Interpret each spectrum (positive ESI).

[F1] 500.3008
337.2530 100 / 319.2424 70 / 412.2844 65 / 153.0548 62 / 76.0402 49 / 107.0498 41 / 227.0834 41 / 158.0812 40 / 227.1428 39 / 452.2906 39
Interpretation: By mass alone: 107.0498 C7H7O+, 76.0402 C2H6NO2+. RT = 8.7 min

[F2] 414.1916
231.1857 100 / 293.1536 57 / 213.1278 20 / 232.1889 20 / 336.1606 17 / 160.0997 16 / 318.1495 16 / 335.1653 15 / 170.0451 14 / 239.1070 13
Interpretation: C23H28NO6+; most likely C23H27NO6 as [M+H]+. No structure assigned. A better scan would help confirm this. RT = 8.6 min

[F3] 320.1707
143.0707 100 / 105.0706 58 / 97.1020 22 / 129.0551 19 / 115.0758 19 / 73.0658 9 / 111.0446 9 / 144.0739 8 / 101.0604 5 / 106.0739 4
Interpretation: C14H26NO7+; most likely C14H22O7 as [M+NH4]+. No structure assigned. RT = 8.6 min

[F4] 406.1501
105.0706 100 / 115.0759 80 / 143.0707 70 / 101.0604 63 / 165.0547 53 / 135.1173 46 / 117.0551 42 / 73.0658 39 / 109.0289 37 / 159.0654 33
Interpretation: By mass alone: 135.1173 C10H15+, 117.0551 C5H9O3+, 115.0759 C6H11O2+, 105.0706 C8H9+, 101.0604 C5H9O2+. Ranked ion formulas (unconfirmed): C20H24NO8+ (96% of fragment height). RT = 8.6 min

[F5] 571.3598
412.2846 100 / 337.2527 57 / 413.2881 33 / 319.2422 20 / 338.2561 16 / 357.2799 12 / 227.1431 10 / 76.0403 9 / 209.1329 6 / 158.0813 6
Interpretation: Best ion formula, uncertain: C29H51N2O9+. RT = 8.5 min

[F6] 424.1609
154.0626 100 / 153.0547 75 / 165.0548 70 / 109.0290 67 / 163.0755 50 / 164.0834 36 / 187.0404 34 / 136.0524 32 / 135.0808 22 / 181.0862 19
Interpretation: By mass alone: 135.0808 C9H11O+, 109.0290 C6H5O2+. Ranked ion formulas (unconfirmed): C20H26NO9+ (94% of fragment height). RT = 8.6 min

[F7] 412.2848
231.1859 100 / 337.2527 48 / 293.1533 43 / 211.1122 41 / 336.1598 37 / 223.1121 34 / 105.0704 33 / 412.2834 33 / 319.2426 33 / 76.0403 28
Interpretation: Neutral losses: C2H5NO2 to 337.2527. Best ion formula, uncertain: C26H38NO3+. Possibly formed in the source. RT = 8.6 min

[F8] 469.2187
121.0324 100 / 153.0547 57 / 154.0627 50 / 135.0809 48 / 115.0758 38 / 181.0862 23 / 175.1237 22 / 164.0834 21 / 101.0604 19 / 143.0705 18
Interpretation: Main product ions: 181.0862 C10H13O3+, 153.0547 C8H9O3+, 135.0809 C9H11O+, 115.0758 C6H11O2+. Best ion formula, uncertain: C25H34NaO7+. RT = 8.6 min

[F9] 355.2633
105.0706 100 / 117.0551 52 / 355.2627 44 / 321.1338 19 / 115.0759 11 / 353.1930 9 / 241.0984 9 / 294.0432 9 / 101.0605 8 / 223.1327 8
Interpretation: Best ion formula, uncertain: C24H35O2+. RT = 8.6 min

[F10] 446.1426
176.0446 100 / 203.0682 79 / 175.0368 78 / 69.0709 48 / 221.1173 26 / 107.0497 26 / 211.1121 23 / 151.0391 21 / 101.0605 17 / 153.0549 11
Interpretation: By mass alone: 107.0497 C7H7O+, 101.0605 C5H9O2+. RT = 8.6 min

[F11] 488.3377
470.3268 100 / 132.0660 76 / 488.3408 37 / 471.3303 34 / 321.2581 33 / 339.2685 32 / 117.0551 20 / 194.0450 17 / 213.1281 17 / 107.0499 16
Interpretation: Peaks explained: 470.3268 C29H44NO4+, 339.2685 C24H35O+, 321.2581 C24H33+, 132.0660 C5H10NO3+. C29H46NO5+; most likely C29H49NO7 as [M+H-2H2O]+. No structure assigned. Class: Steroids and steroid derivatives. RT = 8.6 min.
Possible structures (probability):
- CC(CCC(=O)NCC(=O)OCC(O)CO)C1CCC2C3CCC4CC(O)CCC4(C)C3CC(O)C12C as [M+H-2H2O]+ (in silico) (0.07)
- CC(CCC(=O)N1CC(O)CC1C(=O)O)C1CCC2C3C(O)CC4CC(O)CCC4(C)C3CCC12C as [M+H-H2O]+ (0.05)
- something else (0.88)

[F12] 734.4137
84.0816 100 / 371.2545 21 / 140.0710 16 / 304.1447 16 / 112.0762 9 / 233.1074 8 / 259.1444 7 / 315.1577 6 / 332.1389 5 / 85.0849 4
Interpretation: By mass alone: 140.0710 C7H10NO2+, 112.0762 C6H10NO+, 84.0816 C5H10N+. Possible markers: 84.0816 (lysine or pipecolate immonium). RT = 8.5 min

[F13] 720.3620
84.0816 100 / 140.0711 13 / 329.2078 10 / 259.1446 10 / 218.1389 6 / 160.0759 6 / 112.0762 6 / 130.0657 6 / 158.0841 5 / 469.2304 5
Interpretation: By mass alone: 140.0711 C7H10NO2+, 130.0657 C9H8N+, 112.0762 C6H10NO+, 84.0816 C5H10N+. Possible markers: 84.0816 (lysine or pipecolate immonium). RT = 8.5 min

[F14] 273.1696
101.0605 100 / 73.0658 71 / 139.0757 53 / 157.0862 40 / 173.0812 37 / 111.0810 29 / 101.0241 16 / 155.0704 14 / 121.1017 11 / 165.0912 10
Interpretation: Best ion formula, uncertain: C14H25O5+. A better scan would help confirm this. RT = 8.6 min

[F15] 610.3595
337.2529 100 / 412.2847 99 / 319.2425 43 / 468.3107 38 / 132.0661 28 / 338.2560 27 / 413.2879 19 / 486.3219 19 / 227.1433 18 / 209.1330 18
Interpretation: By mass alone: 132.0661 C5H10NO3+. RT = 8.6 min

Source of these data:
Organism or sample type: Fusarium fujikuroi
Instrument: Q Exactive
Study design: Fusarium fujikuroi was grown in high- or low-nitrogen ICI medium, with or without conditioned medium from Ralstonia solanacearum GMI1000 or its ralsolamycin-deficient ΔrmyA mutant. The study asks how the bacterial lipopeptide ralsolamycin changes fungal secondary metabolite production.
Sample: medium: high-nitrogen ICI medium (60 mM NH4NO3); treatment: unconditioned medium control; material: culture extract
Dataset: Fusarium
